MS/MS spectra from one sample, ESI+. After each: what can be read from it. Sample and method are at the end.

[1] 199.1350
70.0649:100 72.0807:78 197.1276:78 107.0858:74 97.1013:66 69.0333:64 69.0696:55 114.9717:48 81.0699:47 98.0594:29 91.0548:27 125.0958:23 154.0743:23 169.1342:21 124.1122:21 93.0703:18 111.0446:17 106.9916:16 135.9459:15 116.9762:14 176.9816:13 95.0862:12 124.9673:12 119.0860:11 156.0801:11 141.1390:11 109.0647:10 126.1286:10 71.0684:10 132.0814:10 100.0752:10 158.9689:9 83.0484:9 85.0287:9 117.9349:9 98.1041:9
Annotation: Mass differences fit C2H7N to 154.0743. Small ions: 132.0814 C9H10N+, 124.1122 C8H14N+, 111.0446 C6H7O2+, 107.0858 C8H11+, 95.0862 C7H11+, 93.0703 C7H9+, 85.0287 C4H5O2+. No confident formula. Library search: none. Observed at 13.5 min.

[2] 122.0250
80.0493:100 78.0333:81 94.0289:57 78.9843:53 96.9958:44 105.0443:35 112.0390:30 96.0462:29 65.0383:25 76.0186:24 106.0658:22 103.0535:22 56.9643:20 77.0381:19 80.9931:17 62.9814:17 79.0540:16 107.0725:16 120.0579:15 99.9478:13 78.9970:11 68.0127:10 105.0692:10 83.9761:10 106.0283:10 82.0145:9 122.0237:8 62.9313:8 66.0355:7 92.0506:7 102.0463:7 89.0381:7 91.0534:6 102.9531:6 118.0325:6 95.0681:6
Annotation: The ion is C6H4NO2+. Much of the strong signal is not assigned to this ion. Observed at 13.9 min.

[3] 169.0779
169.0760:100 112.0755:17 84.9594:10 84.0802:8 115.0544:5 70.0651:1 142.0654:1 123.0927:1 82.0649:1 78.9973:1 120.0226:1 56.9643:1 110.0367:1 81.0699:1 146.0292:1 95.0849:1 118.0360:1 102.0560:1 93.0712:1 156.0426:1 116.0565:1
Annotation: Tentative composition C11H9N2+. The call may need more than this one scan. Observed at 14.0 min.

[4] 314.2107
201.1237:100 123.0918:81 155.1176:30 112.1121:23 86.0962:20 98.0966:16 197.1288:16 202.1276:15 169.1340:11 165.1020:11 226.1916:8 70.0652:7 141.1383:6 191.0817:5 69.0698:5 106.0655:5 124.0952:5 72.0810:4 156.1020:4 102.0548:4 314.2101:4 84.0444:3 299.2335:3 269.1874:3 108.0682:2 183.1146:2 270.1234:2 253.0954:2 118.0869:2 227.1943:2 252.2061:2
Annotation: Ranked ion formulas (unconfirmed): C15H28N3O4+ 0.82. Top candidate: [M+H]+ of C15H27N3O4. Under C15H28N3O4+: peaks explained: 226.1916 C12H24N3O+, 201.1237 C9H17N2O3+, 197.1288 C10H17N2O2+, 169.1340 C9H17N2O+, 165.1020 C9H13N2O+, 156.1020 C8H14NO2+, 155.1176 C8H15N2O+, 141.1383 C8H17N2+, 123.0918 C7H11N2+, 112.1121 C7H14N+, 106.0655 C7H8N+, 98.0966 C6H12N+, 86.0962 C5H12N+, 72.0810 C4H10N+, 70.0652 C4H8N+, 69.0698 C5H9+. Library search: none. Observed at 13.8 min.

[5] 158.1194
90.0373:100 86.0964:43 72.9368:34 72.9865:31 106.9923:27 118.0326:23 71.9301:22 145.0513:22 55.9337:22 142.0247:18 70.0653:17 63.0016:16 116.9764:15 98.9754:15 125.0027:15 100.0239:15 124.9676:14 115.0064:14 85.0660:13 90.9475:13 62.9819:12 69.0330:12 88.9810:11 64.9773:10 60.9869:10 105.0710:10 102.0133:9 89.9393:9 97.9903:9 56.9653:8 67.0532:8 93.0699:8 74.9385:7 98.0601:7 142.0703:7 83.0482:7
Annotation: Tentative composition C8H16NO2+. Much of the strong signal is not assigned to this ion. Observed at 13.6 min.

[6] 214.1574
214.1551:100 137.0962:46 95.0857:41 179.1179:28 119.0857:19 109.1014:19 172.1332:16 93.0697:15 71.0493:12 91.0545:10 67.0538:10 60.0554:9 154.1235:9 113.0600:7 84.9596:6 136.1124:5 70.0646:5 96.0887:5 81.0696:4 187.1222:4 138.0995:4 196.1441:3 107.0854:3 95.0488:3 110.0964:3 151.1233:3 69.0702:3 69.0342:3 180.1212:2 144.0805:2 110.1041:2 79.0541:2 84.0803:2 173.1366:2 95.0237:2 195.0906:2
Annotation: Tentative composition C10H20N3O2+. The call may need more than this one scan. Confidence 0.81. Observed at 13.6 min.
Peak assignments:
  m/z 67.0538 C5H7+
  m/z 69.0342 C4H5O+
  m/z 69.0702 C5H9+
  m/z 70.0646 C4H8N+
  m/z 71.0493 C4H7O+
  m/z 79.0541 C6H7+
  m/z 81.0696 C6H9+
  m/z 84.0803 C5H10N+
  m/z 91.0545 C7H7+
  m/z 93.0697 C7H9+
  m/z 95.0237 C4H3N2O+
  m/z 95.0488 C6H7O+
  m/z 95.0857 C7H11+
  m/z 107.0854 C8H11+
  m/z 109.1014 C8H13+
  m/z 110.0964 C7H12N+
  m/z 113.0600 C6H9O2+
  m/z 119.0857 C9H11+
  m/z 136.1124 C9H14N+
  m/z 137.0962 C9H13O+
  m/z 151.1233 C9H15N2+
  m/z 154.1235 C9H16NO+
  m/z 172.1332 C9H18NO2+
  m/z 179.1179 C10H15N2O+
  m/z 196.1441 C10H18N3O+
  m/z 214.1551 precursor

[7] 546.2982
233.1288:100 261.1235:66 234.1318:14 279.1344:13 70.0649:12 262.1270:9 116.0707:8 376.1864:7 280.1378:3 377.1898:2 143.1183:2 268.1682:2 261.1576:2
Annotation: [M+H]+ of C27H39N5O7; a weak lead is CC(N)C(=O)NC(C(=O)N1CCCC1C(=O)NC(Cc1ccc(O)cc1)C(=O)N1CCCC1C(=O)O)C(C)C or something close to it. Likely class: Polypeptides. Confidence 0.63. Observed at 13.6 min.
Ranked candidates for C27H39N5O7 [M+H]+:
  63% CC(N)C(=O)NC(C(=O)N1CCCC1C(=O)NC(Cc1ccc(O)cc1)C(=O)N1CCCC1C(=O)O)C(C)C
  37% other
Peak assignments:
  m/z 70.0649 C4H8N+
  m/z 116.0707 C5H10NO2+
  m/z 233.1288 C13H17N2O2+
  m/z 261.1235 C14H17N2O3+
  m/z 279.1344 C14H19N2O4+
  m/z 376.1864 C19H26N3O5+

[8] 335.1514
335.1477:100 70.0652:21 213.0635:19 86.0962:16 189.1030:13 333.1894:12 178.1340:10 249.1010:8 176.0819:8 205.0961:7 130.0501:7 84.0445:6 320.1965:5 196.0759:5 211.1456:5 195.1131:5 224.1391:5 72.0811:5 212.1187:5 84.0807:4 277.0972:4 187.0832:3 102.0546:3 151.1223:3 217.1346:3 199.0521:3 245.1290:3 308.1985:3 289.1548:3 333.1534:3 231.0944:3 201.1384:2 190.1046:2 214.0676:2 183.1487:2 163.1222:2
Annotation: Small ions: 130.0501 C5H8NO3+, 102.0546 C4H8NO2+, 86.0962 C5H12N+, 84.0807 C5H10N+, 84.0445 C4H6NO+, 72.0811 C4H10N+, 70.0652 C4H8N+. Often a marker: 86.0962 (leucine or isoleucine immonium), 84.0807 (lysine or pipecolate immonium), 84.0445 (glutamate or glutamine fragment); isomers are possible. No confident formula. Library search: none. Observed at 13.7 min.

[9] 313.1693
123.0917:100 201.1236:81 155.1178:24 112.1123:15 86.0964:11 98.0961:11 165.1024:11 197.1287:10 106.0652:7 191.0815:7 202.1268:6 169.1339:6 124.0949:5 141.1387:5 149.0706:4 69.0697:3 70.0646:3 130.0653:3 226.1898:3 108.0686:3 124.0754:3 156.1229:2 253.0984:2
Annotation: Ranked ion formulas (unconfirmed): C15H26N2O3P+ 0.71. Top candidate: [M+H]+ of C15H25N2O3P. Under C15H26N2O3P+: fragments: 141.1387 C8H17N2+, 123.0917 C7H11N2+, 112.1123 C7H14N+, 106.0652 C7H8N+, 98.0961 C6H12N+, 86.0964 C5H12N+. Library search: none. Observed at 13.7 min.

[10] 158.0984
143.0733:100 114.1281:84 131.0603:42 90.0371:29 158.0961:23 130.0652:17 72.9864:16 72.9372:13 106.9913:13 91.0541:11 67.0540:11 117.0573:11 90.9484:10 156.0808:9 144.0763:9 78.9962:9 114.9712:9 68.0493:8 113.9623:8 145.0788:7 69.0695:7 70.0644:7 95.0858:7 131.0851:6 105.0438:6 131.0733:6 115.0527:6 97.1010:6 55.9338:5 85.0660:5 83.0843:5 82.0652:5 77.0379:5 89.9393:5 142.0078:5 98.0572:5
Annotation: Likely formula C11H11N ([M+H]+, ion C11H12N+). Much of the strong signal is not assigned to this ion. Observed at 13.9 min.

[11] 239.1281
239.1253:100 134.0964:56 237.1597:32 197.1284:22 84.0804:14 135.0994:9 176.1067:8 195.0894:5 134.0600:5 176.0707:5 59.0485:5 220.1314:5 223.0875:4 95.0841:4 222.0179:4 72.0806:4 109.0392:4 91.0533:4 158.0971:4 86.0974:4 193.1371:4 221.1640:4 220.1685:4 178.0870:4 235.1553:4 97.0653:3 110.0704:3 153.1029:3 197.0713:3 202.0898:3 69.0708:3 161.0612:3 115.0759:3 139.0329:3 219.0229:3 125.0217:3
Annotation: Small ions: 158.0971 C11H12N+, 134.0964 C9H12N+, 115.0759 C6H11O2+, 86.0974 C5H12N+, 84.0804 C5H10N+, 72.0806 C4H10N+, 69.0708 C5H9+, 59.0485 C3H7O+. Often a marker: 84.0804 (lysine or pipecolate immonium); isomers are possible. No confident formula. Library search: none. Observed at 13.5 min.

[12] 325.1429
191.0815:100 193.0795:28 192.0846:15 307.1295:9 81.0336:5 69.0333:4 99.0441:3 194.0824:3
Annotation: Likely Quinoxalinedione + 2Methyl +, Cc1cc2[nH]c(=O)c(=O)n(CC(O)C(O)C(O)CO)c2cc1C (C15H20N2O6, [M+H]+). Likely class: Diazanaphthalenes. Confidence 0.81. Observed at 13.4 min.
Ranked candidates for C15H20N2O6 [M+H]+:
  81% Quinoxalinedione + 2Methyl +, Cc1cc2[nH]c(=O)c(=O)n(CC(O)C(O)C(O)CO)c2cc1C
  19% other
Peak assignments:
  m/z 69.0333 C4H5O+
  m/z 81.0336 C5H5O+
  m/z 191.0815 C10H11N2O2+
  m/z 307.1295 C15H19N2O5+

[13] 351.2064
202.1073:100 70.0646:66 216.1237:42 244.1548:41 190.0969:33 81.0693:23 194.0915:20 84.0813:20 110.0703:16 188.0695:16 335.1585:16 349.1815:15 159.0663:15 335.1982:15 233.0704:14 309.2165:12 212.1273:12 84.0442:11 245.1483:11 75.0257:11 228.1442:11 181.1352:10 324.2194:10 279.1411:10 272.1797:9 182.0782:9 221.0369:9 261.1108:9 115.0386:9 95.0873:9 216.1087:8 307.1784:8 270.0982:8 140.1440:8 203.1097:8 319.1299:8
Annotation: Small ions: 140.1440 C9H18N+, 115.0386 C5H7O3+, 84.0813 C5H10N+, 84.0442 C4H6NO+, 70.0646 C4H8N+. Often a marker: 84.0813 (lysine or pipecolate immonium), 70.0646 (proline immonium); isomers are possible. Ranked ion formulas (unconfirmed): C17H27N4O4+ 0.17. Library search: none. Observed at 13.8 min.

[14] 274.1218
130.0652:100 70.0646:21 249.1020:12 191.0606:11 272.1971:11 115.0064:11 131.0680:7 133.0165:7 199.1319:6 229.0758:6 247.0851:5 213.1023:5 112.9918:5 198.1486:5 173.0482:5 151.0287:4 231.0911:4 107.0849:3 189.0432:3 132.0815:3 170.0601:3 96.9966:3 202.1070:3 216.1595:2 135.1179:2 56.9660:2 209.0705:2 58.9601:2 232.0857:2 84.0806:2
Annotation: Small ions: 130.0652 C9H8N+, 70.0646 C4H8N+. Often a marker: 130.0652 (indole methylene), 70.0646 (proline immonium); isomers are possible. Ranked ion formulas (unconfirmed): C14H16N3O3+ 0.47. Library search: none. Observed at 13.5 min.

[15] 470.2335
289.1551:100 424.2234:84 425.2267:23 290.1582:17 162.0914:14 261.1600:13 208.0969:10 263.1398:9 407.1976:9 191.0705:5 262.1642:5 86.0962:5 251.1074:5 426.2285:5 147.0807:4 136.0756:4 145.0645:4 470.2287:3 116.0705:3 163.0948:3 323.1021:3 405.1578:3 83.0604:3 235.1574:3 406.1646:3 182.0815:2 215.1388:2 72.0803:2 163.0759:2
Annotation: Likely formula C25H31N3O6 ([M+H]+, ion C25H32N3O6+). Confidence 0.85. Observed at 13.9 min.
Peak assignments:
  m/z 86.0962 C5H12N+
  m/z 147.0807 C10H11O+
  m/z 162.0914 C10H12NO+
  m/z 191.0705 C11H11O3+
  m/z 208.0969 C11H14NO3+
  m/z 251.1074 C17H15O2+
  m/z 261.1600 C15H21N2O2+
  m/z 263.1398 C14H19N2O3+
  m/z 289.1551 C16H21N2O3+
  m/z 407.1976 C24H27N2O4+
  m/z 424.2234 C24H30N3O4+
  m/z 470.2287 precursor

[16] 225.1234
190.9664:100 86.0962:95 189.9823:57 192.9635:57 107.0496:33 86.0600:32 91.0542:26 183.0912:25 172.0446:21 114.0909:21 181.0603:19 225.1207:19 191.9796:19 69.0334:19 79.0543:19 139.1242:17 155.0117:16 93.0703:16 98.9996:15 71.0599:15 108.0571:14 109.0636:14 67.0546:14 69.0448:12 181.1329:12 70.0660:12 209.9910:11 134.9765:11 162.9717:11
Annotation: Small ions: 139.1242 C8H15N2+, 93.0703 C7H9+, 91.0542 C7H7+, 86.0962 C5H12N+, 86.0600 C4H8NO+, 79.0543 C6H7+, 71.0599 C3H7N2+, 70.0660 C4H8N+, 69.0448 C3H5N2+, 67.0546 C5H7+. Often a marker: 91.0542 (benzyl or tropylium), 86.0962 (leucine or isoleucine immonium); isomers are possible. No confident formula. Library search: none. Observed at 13.6 min.

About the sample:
Organism: Nocardia
Acquired on: maXis
Preparation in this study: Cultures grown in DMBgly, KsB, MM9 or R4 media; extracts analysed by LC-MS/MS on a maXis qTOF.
This injection: medium: MM9; strain: IFM0406
Data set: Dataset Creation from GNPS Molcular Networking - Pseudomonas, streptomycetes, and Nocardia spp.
Keywords: paired omics, Pseudomonas, Nocardia, Streptomycetes
